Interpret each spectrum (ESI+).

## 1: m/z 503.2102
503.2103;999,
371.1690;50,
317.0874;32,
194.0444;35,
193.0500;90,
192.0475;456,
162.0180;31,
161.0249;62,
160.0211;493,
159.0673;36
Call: The ion is C21H36NaO12+. A better scan would help confirm this. Eluted at 3.8 min.

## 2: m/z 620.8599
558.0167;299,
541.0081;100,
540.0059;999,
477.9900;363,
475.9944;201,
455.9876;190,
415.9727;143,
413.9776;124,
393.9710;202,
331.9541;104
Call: Reads as inorganic or metal-containing ion. Eluted at 4.7 min.

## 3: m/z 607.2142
607.2155;999 "C31H36NaO11+ (precursor)",
428.1477;24,
411.1396;116 "C21H24NaO7+",
410.1317;381 "C21H23NaO7+•"
Call: Ion C31H36NaO11+, likely [M+Na]+ of C31H36O11; structure open. Eluted at 5.0 min.
Structure candidates for C31H36O11 [M+Na]+, most likely first: 0.25 buddlenol B, COc1cc(C(O)C(CO)Oc2c(OC)cc(C3Oc4c(OC)cc(C=CCO)cc4C3CO)cc2OC)ccc1O; 0.23 Hedyotol C, COc1cc(C(O)C(CO)Oc2c(OC)cc(C3OCC4C(c5ccc(O)c(OC)c5)OCC34)cc2OC)ccc1O; 0.52 not listed

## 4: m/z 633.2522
633.2513;383 "C30H42NaO13+ (precursor)",
631.3337;77,
622.0341;27,
339.1585;74 "C21H23O4+",
318.0860;93,
317.0848;999
Call: Tentative composition C30H42NaO13+. Eluted at 5.1 min.

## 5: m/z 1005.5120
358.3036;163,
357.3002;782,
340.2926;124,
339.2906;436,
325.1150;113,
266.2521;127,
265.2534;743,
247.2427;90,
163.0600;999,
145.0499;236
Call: No annotation. Eluted at 6.6 min.

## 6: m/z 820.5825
820.5906;120 "C45H84NNaO8P+ (precursor)",
762.5163;87,
761.5110;133 "C42H75NaO8P+",
638.5222;109 "C36H74NNaO4P+",
637.5131;165,
634.5970;100,
633.5815;226 "C41H77O4+",
185.0745;129,
184.0738;999,
146.9822;130 "C2H5NaO4P+"
Call: Tentative composition C45H84NNaO8P+. This ion alone may not settle the call. Eluted at 9.2 min.

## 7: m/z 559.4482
557.4402;75,
541.4387;76,
191.0821;329 "C10H11N2O2+",
175.0587;128,
174.0541;999 "C10H8NO2+",
173.0750;33,
163.0582;58,
162.0542;411 "C9H8NO2+",
148.0387;57 "C8H6NO2+",
146.0595;88 "C9H8NO+"
Call: Ion C34H59N2O4+, likely [M+H]+ of C34H58N2O4; structure open. Eluted at 10.1 min.
Structure candidates for C34H58N2O4 [M+H]+, most likely first: 0.17 CCCCCCCCCCCCCCCCCCCCCCCC(=O)NCCC1(O)C(=O)Nc2ccc(O)cc21 (in silico); 0.83 not listed

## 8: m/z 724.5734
721.5028;90,
685.4352;71,
603.5330;60 "C39H71O4+",
546.5292;62,
545.5185;85,
544.5099;172 "C36H66NO2+",
280.2590;65,
263.2553;164,
262.2522;999 "C18H32N+",
250.2569;75
Call: A weak lead: HexCer 36:2;O3, C42H79NO9, [M+H-H2O]+. This ion alone may not settle the call. Eluted at 10.5 min.

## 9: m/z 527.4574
527.4574;93 "C34H59N2O2+ (precursor)",
524.6021;62,
509.4456;135 "C34H57N2O+",
178.1034;44,
177.1021;360 "C10H13N2O+",
161.0787;87,
160.0760;999 "C10H10NO+",
159.0910;620 "C10H11N2+",
132.0802;100 "C9H10N+",
130.0646;87 "C9H8N+"
Call: [M+H]+ of C34H58N2O2; probably N-lignoceroyl-5-hydroxytryptamide, CCCCCCCCCCCCCCCCCCCCCCCC(=O)NCCc1c[nH]c2ccc(O)cc12 or a near isomer. Eluted at 11.3 min.
Structure candidates for C34H58N2O2 [M+H]+, most likely first: 0.78 N-lignoceroyl-5-hydroxytryptamide, CCCCCCCCCCCCCCCCCCCCCCCC(=O)NCCc1c[nH]c2ccc(O)cc12; 0.22 not listed

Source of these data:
Source given for the study: food metagenome
Acquired on: maXis
Preparation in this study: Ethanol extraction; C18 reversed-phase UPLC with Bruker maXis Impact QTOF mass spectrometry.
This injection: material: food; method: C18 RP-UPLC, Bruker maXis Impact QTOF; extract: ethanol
Title: ONR - Human Diet - QTOF
